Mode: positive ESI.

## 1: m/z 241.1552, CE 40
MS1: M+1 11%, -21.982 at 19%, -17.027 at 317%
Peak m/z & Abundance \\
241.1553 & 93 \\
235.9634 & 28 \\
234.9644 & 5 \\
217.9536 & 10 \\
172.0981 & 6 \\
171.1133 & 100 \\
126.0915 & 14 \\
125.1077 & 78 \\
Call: Best ion formula, uncertain: C12H21N2O3+. Elutes at 1094 s.
Peak assignments: 241.1553 C12H21N2O3+ (precursor) | 172.0981 C8H14NO3+ loss of C4H7N | 171.1133 C8H15N2O2+ loss of C4H6O | 126.0915 C7H12NO+ | 125.1077 C7H13N2+

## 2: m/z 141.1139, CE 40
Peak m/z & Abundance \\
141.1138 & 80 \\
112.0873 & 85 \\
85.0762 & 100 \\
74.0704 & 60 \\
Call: [M+H]+ of C6H12N4; best candidate, uncertain: Methenamine, C1N2CN3CN1CN(C2)C3. The spectrum may be mixed. Elutes at 1089 s.
Peak assignments: 141.1138 C6H13N4+ (precursor) | 112.0873 C5H10N3+ loss of CH3N | 85.0762 C4H9N2+ loss of C2H4N2
Possible structures for C6H12N4 [M+H]+ (probability): Methenamine, C1N2CN3CN1CN(C2)C3 0.69 | 1,3,5,7-tetrazatricyclo[5.1.1.13,5]decane, C1N2CN1CN1CN(C1)C2 0.07 | not listed 0.24

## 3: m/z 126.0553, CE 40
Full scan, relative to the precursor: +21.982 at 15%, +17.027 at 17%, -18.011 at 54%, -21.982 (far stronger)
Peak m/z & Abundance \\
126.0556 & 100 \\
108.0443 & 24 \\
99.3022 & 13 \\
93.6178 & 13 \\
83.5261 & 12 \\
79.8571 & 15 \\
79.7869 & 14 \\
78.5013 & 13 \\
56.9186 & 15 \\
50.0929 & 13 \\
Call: The ion is C6H8NO2+. This scan alone may not settle the call. Elutes at 1093 s.

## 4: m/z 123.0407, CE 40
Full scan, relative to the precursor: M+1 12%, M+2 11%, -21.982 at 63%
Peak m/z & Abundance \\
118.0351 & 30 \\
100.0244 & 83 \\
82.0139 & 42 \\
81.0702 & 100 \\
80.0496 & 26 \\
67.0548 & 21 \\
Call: Likely magnesium adduct ion: MgC4H7N2O+. Elutes at 1093 s.

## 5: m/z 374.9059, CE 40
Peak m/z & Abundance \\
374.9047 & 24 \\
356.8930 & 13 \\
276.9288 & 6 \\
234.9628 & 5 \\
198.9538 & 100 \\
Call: Reads as inorganic or metal-containing ion. The spectrum may be mixed. Elutes at 1088 s.

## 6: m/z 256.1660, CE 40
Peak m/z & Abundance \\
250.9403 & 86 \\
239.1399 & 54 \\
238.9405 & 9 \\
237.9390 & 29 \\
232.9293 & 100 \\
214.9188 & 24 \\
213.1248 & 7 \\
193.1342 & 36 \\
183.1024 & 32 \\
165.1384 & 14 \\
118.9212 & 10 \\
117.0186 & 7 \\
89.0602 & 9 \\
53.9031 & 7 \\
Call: Neutral losses: NH3 to 239.1399. Fragments with one fitting formula: 165.1384 C10H17N2+, 89.0602 C4H9O2+. The spectrum may be mixed. Elutes at 1089 s.

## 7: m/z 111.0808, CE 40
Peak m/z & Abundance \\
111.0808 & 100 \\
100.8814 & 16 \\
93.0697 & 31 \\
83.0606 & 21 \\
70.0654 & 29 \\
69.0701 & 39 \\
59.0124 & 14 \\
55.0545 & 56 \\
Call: Neutral losses: H2O to 93.0697, C2H2O to 69.0701. Fragments with one fitting formula: 93.0697 C7H9+, 83.0606 C4H7N2+, 70.0654 C4H8N+, 69.0701 C5H9+, 55.0545 C4H7+. Often a marker: 70.0654 (proline immonium); isomers are possible. The spectrum may be mixed. Elutes at 1091 s.

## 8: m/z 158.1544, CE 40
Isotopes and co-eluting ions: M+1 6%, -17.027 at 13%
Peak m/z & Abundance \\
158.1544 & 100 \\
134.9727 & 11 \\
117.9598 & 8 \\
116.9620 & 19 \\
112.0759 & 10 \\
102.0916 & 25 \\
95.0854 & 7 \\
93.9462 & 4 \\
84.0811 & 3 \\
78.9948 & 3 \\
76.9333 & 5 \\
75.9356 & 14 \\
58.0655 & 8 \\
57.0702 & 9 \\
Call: Best ion formula, uncertain: C9H20NO+. Elutes at 1088 s.

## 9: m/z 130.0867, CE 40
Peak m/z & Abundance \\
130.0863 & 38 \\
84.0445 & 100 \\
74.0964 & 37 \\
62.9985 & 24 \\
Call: C6H12NO2+; most likely C6H11NO2 as [M+H]+. No structure assigned. The spectrum may be mixed. Elutes at 1089 s.
Peak assignments: 130.0863 C6H12NO2+ (precursor) | 84.0445 C4H6NO+ loss of C2H6O | 74.0964 C4H12N+ loss of C2O2

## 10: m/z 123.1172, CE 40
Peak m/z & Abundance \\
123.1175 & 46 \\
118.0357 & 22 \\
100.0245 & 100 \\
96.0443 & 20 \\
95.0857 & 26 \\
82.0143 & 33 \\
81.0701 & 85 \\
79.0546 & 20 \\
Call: Best ion formula, uncertain: C9H15+. The spectrum may be mixed. Elutes at 1094 s.

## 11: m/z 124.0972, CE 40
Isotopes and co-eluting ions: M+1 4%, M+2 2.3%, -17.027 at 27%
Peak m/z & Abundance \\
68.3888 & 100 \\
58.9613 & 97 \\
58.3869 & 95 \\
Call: Best ion formula, uncertain: C4H14NO3+. Another ion of the same compound would help confirm this. Elutes at 1088 s.

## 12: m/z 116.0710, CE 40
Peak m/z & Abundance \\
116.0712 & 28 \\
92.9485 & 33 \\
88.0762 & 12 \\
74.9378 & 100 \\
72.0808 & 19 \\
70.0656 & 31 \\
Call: C5H10NO2+; most likely C5H9NO2 as [M+H]+. No structure assigned. The spectrum may be mixed. Elutes at 1089 s.

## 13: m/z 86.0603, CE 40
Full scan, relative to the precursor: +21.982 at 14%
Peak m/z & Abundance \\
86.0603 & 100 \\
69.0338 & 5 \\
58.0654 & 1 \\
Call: C4H8NO+; most likely C4H7NO as [M+H]+. No structure assigned. Elutes at 1095 s.
Peak assignments: 86.0603 C4H8NO+ (precursor) | 69.0338 C4H5O+ loss of NH3 | 58.0654 C3H8N+ loss of CO

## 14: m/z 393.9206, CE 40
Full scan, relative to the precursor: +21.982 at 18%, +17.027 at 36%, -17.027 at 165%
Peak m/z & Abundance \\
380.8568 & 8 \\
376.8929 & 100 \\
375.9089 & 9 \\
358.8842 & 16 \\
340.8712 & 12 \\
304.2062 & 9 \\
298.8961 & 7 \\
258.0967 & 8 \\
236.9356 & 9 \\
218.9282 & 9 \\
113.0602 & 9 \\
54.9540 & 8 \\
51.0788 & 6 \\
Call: Reads as inorganic or metal-containing ion. Elutes at 1091 s.

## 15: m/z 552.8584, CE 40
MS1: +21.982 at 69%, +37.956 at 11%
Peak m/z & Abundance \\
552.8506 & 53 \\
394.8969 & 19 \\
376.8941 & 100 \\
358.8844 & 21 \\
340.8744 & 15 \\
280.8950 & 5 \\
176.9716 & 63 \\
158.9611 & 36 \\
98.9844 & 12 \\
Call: Reads as inorganic or metal-containing ion. Elutes at 1094 s.

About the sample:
Instrument: Thermo Q Exactive HF-X Orbitrap
Method: positive ion data-dependent MS/MS
Run type: pooled QC
Sample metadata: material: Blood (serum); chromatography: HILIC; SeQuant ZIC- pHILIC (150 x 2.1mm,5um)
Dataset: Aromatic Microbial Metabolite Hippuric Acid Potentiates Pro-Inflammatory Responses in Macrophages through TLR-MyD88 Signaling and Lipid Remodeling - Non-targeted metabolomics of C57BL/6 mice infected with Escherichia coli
